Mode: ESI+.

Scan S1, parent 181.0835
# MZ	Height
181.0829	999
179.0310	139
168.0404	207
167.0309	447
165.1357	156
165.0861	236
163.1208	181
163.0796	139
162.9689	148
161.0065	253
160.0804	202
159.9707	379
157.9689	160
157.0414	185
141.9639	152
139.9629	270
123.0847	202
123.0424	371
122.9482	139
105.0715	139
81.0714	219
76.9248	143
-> Tentative composition C8H14NaO3+. The call may need more than this one scan. Some main peaks are unassigned, so the spectrum may be mixed. It comes off at 224 s.

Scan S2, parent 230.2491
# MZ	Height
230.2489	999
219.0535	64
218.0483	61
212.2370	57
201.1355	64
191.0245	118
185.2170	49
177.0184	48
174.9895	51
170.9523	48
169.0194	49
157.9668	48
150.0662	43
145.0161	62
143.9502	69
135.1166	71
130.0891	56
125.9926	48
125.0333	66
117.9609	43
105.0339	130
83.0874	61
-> Tentative composition C14H32NO+. It comes off at 232 s.

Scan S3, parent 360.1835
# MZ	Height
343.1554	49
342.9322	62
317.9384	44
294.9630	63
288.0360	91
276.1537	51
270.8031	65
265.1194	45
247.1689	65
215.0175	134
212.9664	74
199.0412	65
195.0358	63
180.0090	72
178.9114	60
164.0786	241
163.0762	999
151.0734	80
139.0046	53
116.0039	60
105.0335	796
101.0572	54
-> The ion is C20H26NO5+. A better scan would help confirm this. It comes off at 255 s.
Peak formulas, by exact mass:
  m/z 105.0335 C7H5O+
  m/z 163.0762 C10H11O2+
  m/z 247.1689 C16H23O2+
  m/z 343.1554 C20H23O5+

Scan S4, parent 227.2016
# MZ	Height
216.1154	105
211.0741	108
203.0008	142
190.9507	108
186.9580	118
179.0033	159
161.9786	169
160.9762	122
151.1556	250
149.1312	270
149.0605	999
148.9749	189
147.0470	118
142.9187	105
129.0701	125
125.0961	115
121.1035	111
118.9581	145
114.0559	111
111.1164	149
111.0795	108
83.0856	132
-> Tentative composition C14H27O2+. Some main peaks are unassigned, so the spectrum may be mixed. It comes off at 269 s.

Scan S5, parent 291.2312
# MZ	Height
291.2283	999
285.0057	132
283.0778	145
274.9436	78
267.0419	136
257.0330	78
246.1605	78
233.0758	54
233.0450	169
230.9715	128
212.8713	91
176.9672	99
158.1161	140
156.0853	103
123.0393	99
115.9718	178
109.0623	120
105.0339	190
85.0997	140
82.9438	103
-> Tentative composition C17H32NaO2+. This ion alone may not settle the call. It comes off at 332 s.

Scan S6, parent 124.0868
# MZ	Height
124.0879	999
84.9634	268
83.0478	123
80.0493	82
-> Likely formula C6H9N3 ([M+H]+, ion C6H10N3+). It comes off at 359 s.

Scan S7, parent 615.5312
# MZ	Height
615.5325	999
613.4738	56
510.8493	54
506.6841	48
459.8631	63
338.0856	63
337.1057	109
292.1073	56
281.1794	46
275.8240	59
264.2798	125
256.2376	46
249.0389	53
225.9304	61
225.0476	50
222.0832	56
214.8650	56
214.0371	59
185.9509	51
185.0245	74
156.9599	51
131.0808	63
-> Tentative composition C38H72NaO4+. This ion alone may not settle the call. It comes off at 417 s.

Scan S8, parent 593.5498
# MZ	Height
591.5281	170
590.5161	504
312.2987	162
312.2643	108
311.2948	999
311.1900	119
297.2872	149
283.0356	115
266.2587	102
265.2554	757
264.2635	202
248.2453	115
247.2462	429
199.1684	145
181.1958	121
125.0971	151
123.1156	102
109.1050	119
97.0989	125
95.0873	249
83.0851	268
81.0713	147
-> Tentative composition C38H73O4+. Some main peaks are unassigned, so the spectrum may be mixed. It comes off at 433 s.

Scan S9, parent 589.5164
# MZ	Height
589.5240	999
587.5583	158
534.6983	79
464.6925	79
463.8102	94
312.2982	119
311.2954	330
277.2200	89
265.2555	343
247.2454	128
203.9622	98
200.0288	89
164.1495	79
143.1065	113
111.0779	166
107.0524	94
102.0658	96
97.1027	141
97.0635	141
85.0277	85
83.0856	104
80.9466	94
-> Low-mass fragments fit 102.0658 C3H8N3O+, 83.0856 C6H11+. It comes off at 443 s.

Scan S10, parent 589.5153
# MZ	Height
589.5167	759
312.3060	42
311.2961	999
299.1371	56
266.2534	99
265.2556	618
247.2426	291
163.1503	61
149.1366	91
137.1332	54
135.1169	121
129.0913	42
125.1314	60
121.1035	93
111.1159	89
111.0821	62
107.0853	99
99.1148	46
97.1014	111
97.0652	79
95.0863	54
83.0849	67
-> Likely formula C36H70O4 ([M+Na]+, ion C36H70NaO4+). Class: Fatty Acyls. It comes off at 480 s.
Peak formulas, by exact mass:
  m/z 83.0849 C6H11+
  m/z 95.0863 C7H11+
  m/z 97.0652 C6H9O+
  m/z 97.1014 C7H13+
  m/z 107.0853 C8H11+
  m/z 111.1159 C8H15+
  m/z 125.1314 C9H17+
  m/z 129.0913 C7H13O2+
  m/z 135.1169 C10H15+
  m/z 137.1332 C10H17+
  m/z 247.2426 C18H31+
  m/z 311.2961 C20H39O2+
  m/z 589.5167 precursor

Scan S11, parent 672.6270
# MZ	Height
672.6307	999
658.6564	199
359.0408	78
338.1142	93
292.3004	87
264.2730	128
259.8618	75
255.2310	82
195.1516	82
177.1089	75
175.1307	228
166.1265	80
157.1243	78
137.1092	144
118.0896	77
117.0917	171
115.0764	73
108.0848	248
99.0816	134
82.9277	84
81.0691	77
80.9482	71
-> The ion is C42H83NNaO3+. This ion alone may not settle the call. It comes off at 502 s.

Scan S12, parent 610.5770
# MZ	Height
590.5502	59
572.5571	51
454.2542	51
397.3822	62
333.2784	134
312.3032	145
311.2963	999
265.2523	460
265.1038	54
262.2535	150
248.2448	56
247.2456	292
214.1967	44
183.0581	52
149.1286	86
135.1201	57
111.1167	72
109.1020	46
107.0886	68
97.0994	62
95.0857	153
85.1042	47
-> Likely formula C38H72O4 ([M+NH4]+, ion C38H76NO4+). Class: Fatty Acyls. It comes off at 524 s.
Peak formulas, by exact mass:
  m/z 95.0857 C7H11+
  m/z 109.1020 C8H13+
  m/z 111.1167 C8H15+
  m/z 262.2535 C18H32N+
  m/z 265.2523 C18H33O+
  m/z 311.2963 C20H39O2+
  m/z 333.2784 C22H37O2+
Possible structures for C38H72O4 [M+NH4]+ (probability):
  38% ethyl 12-[(Z)-octadec-9-enoyl]oxyoctadecanoate, CCCCCCCCC=CCCCCCCCC(=O)OC(CCCCCC)CCCCCCCCCCC(=O)OCC
  7% 2-[(Z)-octadec-9-enoyl]oxyethyl octadecanoate, CCCCCCCCC=CCCCCCCCC(=O)OCCOC(=O)CCCCCCCCCCCCCCCCC
  55% not listed

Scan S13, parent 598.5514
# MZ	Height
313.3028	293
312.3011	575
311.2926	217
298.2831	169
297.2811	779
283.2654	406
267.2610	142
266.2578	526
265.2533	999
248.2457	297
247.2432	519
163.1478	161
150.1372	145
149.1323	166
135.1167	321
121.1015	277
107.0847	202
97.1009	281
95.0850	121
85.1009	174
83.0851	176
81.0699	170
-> Tentative composition C37H73O5+. The selected precursor is its M+1 isotope peak. It comes off at 535 s.

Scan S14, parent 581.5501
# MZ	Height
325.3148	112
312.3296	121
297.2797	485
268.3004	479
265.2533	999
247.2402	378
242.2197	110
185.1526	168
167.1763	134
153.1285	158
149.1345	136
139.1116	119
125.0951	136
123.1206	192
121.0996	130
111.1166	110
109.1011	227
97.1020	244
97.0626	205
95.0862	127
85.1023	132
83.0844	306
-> Tentative composition C37H73O4+. It comes off at 544 s.
Peak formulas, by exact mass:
  m/z 83.0844 C6H11+
  m/z 85.1023 C6H13+
  m/z 95.0862 C7H11+
  m/z 97.1020 C7H13+
  m/z 109.1011 C8H13+
  m/z 111.1166 C8H15+
  m/z 125.0951 C8H13O+
  m/z 139.1116 C9H15O+
  m/z 153.1285 C10H17O+
  m/z 185.1526 C11H21O2+
  m/z 265.2533 C18H33O+
  m/z 297.2797 C19H37O2+

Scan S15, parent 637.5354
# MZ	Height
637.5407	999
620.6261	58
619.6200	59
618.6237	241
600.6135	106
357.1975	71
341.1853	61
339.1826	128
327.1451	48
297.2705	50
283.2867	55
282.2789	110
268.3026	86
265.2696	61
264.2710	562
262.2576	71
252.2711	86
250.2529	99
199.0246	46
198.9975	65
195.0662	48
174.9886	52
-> Not annotated. It comes off at 580 s.

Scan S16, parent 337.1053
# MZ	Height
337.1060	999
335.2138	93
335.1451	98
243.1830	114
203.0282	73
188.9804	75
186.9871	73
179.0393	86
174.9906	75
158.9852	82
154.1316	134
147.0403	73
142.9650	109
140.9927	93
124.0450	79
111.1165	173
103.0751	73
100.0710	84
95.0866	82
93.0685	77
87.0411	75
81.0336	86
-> Tentative composition C18H18NaO5+. A better scan would help confirm this. It comes off at 586 s.

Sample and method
Acquired on: maXis
Run type: blank
Dataset: CMI - UVA Fecal Metabolomics 10.11.2018
Repository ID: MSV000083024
